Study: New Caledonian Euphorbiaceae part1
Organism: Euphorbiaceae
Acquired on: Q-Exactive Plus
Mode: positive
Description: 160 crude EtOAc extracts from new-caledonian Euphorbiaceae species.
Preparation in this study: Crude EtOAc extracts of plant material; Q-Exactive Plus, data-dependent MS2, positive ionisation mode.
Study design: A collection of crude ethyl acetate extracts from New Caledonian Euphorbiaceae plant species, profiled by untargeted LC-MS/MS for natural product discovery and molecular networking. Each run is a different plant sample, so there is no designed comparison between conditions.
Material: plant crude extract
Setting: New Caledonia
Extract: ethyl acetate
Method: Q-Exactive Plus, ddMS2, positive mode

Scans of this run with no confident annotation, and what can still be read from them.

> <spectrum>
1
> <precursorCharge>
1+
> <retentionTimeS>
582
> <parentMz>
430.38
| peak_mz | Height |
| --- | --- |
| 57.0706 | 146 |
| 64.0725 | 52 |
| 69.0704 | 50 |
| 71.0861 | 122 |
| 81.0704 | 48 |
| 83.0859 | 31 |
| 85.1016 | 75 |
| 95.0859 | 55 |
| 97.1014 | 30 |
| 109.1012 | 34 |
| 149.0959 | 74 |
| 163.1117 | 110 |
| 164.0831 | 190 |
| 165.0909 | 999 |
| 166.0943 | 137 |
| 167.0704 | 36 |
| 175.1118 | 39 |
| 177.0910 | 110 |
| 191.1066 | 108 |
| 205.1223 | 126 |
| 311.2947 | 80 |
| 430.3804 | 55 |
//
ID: By mass alone: 163.1117 C11H15O+, 149.0959 C10H13O+, 95.0859 C7H11+, 85.1016 C6H13+, 71.0861 C5H11+. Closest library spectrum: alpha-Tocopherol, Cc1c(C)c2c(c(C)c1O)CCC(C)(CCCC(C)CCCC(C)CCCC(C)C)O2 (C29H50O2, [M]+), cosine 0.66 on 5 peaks; too weak to name it.

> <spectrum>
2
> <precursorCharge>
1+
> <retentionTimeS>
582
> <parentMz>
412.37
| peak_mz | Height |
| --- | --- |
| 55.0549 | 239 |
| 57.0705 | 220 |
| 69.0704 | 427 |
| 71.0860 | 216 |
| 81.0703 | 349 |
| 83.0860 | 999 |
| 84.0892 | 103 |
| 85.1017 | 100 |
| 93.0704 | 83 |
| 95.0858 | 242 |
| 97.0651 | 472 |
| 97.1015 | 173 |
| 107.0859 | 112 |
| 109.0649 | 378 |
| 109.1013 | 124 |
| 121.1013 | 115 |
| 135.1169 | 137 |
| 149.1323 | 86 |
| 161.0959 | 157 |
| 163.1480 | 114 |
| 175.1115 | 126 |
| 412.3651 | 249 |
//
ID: By mass alone: 163.1480 C12H19+, 161.0959 C11H13O+, 149.1323 C11H17+, 135.1169 C10H15+, 109.1013 C8H13+, 109.0649 C7H9O+, 107.0859 C8H11+, 97.1015 C7H13+, 97.0651 C6H9O+, 95.0858 C7H11+, 93.0704 C7H9+, 85.1017 C6H13+, 83.0860 C6H11+, 81.0703 C6H9+, 71.0860 C5H11+, 69.0704 C5H9+, 57.0705 C4H9+.

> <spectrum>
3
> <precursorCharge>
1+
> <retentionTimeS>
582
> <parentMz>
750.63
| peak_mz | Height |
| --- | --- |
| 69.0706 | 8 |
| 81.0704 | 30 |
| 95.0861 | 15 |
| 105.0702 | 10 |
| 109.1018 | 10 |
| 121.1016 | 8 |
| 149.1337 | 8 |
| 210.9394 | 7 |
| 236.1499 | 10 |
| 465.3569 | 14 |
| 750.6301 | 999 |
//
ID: By mass alone: 109.1018 C8H13+, 105.0702 C8H9+, 95.0861 C7H11+, 81.0704 C6H9+.

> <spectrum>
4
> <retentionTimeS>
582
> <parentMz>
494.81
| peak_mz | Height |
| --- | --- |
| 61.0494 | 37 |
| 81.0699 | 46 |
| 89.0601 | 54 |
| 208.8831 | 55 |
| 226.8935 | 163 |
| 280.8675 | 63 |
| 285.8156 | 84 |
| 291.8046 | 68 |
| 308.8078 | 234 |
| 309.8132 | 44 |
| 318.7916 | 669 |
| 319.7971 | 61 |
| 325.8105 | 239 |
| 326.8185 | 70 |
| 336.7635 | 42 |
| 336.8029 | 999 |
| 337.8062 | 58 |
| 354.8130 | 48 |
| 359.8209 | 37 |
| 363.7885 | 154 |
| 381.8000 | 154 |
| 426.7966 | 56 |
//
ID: Reads as inorganic or metal-containing ion. (p = 0.80)

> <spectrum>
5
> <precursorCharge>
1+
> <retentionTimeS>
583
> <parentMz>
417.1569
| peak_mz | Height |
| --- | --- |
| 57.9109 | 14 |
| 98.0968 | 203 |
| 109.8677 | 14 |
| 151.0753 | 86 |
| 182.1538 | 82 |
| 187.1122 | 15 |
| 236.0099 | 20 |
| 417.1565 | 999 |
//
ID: By mass alone: 98.0968 C6H12N+.

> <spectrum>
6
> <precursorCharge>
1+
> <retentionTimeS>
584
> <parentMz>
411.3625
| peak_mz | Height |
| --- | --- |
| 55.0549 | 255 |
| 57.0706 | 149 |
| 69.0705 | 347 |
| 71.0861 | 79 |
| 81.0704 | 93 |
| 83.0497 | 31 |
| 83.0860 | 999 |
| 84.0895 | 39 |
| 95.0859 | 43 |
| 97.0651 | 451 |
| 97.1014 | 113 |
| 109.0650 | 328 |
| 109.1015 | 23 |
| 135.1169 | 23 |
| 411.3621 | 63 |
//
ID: By mass alone: 109.0650 C7H9O+, 97.1014 C7H13+, 97.0651 C6H9O+, 83.0860 C6H11+, 81.0704 C6H9+, 71.0861 C5H11+, 69.0705 C5H9+.

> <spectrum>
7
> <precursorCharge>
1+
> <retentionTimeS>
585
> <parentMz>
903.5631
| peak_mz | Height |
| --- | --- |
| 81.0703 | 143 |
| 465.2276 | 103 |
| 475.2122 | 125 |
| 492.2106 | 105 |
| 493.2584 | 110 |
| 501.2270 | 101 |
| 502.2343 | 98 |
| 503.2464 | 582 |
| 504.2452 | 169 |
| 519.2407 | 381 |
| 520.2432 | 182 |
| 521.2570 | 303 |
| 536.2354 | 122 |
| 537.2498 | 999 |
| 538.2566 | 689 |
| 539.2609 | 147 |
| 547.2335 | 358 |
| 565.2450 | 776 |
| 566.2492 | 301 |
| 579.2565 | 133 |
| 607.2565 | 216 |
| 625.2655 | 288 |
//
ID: By mass alone: 81.0703 C6H9+.

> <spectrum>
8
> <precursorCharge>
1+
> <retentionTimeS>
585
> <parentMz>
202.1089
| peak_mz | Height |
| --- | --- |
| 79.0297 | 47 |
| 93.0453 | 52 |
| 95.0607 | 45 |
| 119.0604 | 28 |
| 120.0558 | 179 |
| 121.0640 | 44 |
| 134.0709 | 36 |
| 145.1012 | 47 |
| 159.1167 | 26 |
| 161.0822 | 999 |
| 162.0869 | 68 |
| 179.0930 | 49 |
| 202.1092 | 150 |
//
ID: By mass alone: 161.0822 C8H9N4+, 120.0558 C6H6N3+, 93.0453 C5H5N2+.

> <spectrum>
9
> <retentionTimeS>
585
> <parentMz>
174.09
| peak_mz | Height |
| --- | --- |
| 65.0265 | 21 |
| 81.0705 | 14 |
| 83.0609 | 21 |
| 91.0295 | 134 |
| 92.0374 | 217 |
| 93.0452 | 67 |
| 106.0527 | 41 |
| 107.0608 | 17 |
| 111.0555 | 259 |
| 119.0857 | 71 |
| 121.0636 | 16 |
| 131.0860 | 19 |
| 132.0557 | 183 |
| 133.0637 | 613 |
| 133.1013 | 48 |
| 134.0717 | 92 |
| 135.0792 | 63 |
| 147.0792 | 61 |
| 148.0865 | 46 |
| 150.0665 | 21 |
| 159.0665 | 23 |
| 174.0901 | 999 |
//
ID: By mass alone: 134.0717 C7H8N3+, 132.0557 C7H6N3+, 119.0857 C9H11+.

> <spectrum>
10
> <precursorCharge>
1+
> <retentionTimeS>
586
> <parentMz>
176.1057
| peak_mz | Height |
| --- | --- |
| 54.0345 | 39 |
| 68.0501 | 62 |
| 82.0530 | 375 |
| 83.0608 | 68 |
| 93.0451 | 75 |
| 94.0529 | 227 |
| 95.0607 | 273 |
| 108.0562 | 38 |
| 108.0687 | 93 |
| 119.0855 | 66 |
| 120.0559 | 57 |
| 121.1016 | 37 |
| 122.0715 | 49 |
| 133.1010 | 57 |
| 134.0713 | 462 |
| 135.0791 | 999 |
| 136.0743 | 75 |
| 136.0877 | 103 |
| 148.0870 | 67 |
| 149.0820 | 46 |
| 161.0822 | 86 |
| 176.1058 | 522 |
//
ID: By mass alone: 161.0822 C8H9N4+, 148.0870 C8H10N3+, 134.0713 C7H8N3+, 133.1010 C10H13+, 120.0559 C6H6N3+, 119.0855 C9H11+, 68.0501 C4H6N+.

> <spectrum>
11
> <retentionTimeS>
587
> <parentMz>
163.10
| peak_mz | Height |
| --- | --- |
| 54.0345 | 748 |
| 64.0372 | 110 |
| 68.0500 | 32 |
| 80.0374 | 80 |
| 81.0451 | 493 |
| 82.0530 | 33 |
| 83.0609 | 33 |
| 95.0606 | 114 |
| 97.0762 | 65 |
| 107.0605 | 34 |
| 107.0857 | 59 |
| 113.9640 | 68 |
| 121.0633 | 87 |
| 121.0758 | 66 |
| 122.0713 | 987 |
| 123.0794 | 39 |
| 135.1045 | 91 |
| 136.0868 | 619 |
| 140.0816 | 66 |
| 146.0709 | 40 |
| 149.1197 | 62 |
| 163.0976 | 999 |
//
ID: By mass alone: 107.0857 C8H11+, 95.0606 C5H7N2+, 81.0451 C4H5N2+.

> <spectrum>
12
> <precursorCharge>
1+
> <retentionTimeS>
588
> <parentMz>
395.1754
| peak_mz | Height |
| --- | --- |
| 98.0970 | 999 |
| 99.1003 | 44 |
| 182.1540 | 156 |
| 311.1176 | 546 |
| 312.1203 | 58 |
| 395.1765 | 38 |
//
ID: By mass alone: 98.0970 C6H12N+.

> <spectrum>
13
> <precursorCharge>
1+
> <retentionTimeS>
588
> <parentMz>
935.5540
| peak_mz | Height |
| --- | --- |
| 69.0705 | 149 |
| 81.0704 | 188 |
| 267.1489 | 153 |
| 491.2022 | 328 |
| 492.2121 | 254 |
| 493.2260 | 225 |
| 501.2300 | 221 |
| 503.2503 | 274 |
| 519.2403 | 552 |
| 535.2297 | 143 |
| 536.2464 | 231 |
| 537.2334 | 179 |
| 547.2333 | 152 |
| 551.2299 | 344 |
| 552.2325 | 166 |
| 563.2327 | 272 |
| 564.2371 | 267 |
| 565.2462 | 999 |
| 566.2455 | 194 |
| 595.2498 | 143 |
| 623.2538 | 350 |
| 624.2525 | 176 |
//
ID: By mass alone: 81.0704 C6H9+, 69.0705 C5H9+.

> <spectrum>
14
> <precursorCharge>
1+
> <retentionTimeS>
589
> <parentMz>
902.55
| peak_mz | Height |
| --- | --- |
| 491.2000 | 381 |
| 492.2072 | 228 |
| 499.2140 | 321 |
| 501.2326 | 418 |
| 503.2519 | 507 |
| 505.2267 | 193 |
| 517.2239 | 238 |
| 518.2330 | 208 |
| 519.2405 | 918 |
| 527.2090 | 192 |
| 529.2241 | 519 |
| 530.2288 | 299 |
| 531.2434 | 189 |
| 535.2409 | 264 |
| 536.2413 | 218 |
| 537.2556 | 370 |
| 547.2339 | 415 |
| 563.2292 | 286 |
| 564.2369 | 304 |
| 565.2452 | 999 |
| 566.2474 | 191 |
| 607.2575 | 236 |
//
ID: Best ion formula, uncertain: C55H73N4O7+. The selected precursor is its M+1 isotope peak. (p = 0.68)

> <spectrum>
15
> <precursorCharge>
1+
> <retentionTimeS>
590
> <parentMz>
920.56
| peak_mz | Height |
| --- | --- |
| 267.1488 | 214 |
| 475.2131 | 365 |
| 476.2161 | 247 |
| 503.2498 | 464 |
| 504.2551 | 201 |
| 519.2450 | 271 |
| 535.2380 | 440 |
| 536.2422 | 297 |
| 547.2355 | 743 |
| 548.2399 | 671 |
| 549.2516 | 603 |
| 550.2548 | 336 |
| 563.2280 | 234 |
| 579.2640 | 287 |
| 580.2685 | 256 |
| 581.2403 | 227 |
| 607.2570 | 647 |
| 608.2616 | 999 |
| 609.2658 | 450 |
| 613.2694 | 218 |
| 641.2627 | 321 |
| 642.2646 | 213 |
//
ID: Likely formula C55H74N4O8 ([M+H]+, ion C55H75N4O8+). The selected precursor is its M+1 isotope peak. (p = 0.73)

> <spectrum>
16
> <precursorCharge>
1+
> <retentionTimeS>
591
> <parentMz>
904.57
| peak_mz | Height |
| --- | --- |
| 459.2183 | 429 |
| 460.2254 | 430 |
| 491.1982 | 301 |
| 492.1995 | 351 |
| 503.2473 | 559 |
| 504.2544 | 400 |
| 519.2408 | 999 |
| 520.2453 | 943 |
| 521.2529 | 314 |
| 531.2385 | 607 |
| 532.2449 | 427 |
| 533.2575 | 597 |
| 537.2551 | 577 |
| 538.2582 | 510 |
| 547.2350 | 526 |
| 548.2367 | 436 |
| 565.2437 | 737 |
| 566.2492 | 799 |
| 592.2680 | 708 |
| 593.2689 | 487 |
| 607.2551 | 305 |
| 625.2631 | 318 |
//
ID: Best ion formula, uncertain: C55H75N4O7+. Likely class: Tetrapyrroles and derivatives. The selected precursor is its M+1 isotope peak. (p = 0.76)

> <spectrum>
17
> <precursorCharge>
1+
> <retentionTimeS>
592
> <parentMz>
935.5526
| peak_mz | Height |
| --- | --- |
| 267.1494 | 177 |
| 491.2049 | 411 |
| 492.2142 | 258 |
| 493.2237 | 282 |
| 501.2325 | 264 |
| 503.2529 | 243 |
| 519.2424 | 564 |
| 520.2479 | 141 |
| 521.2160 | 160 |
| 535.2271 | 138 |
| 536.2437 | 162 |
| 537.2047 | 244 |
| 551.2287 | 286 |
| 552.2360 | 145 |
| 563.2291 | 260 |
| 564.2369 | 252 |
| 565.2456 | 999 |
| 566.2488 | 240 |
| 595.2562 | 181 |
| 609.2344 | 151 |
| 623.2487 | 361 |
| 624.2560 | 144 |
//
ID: Unknown.

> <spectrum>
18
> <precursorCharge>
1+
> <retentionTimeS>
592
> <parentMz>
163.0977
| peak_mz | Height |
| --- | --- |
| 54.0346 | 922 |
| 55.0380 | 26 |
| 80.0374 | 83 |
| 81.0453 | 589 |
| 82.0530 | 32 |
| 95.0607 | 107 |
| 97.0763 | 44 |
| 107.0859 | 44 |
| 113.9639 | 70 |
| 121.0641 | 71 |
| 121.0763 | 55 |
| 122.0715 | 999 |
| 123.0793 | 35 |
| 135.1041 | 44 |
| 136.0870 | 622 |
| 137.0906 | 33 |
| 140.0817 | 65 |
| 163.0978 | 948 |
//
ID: By mass alone: 136.0870 C7H10N3+, 122.0715 C6H8N3+, 121.0763 C7H9N2+, 95.0607 C5H7N2+, 81.0453 C4H5N2+.

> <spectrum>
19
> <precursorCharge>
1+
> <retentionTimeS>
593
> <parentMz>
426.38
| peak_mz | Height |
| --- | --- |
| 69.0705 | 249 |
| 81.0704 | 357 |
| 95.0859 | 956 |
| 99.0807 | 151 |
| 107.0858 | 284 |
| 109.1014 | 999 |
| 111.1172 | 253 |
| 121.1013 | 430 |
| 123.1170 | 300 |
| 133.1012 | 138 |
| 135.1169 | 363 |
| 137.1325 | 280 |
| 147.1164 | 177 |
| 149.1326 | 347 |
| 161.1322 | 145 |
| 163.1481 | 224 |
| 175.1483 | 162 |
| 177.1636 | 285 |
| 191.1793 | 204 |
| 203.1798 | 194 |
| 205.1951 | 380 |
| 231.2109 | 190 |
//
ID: By mass alone: 163.1481 C12H19+, 161.1322 C12H17+, 149.1326 C11H17+, 147.1164 C11H15+, 137.1325 C10H17+, 135.1169 C10H15+, 133.1012 C10H13+, 123.1170 C9H15+, 111.1172 C8H15+, 109.1014 C8H13+, 107.0858 C8H11+, 99.0807 C6H11O+, 95.0859 C7H11+, 81.0704 C6H9+, 69.0705 C5H9+.

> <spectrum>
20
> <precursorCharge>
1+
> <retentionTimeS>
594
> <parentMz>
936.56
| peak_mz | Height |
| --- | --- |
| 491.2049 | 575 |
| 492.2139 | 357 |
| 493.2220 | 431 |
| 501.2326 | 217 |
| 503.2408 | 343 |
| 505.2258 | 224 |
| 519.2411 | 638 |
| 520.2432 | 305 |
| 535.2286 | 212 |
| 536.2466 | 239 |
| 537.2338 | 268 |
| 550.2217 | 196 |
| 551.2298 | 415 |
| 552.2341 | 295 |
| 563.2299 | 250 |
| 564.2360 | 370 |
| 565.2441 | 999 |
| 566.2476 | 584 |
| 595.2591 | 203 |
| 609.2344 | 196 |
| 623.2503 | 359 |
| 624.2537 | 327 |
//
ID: Best ion formula, uncertain: C55H75N4O9+. The selected precursor is its M+1 isotope peak. (p = 0.61)

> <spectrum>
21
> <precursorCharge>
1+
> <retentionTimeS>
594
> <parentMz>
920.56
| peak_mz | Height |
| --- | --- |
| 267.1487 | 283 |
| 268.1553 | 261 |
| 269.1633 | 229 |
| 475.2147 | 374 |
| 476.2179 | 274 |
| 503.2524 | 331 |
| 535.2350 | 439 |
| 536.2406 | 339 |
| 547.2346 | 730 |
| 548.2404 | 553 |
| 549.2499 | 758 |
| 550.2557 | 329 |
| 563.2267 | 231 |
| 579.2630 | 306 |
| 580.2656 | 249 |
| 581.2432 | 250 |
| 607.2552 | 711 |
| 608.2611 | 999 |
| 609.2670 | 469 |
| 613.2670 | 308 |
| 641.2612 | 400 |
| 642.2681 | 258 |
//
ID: Likely formula C55H74N4O8 ([M+H]+, ion C55H75N4O8+). The selected precursor is its M+1 isotope peak. (p = 0.74)

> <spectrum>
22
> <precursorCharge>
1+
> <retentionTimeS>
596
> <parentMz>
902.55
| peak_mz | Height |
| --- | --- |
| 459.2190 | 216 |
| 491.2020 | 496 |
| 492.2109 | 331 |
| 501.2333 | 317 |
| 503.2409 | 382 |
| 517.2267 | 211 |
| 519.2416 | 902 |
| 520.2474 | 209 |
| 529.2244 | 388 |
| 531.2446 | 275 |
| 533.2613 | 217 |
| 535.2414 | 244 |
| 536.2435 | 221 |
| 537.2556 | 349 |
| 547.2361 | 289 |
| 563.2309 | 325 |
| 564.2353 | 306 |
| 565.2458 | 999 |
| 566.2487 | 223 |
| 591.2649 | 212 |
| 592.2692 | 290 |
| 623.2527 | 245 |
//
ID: Best ion formula, uncertain: C55H73N4O7+. The selected precursor is its M+1 isotope peak. (p = 0.68)
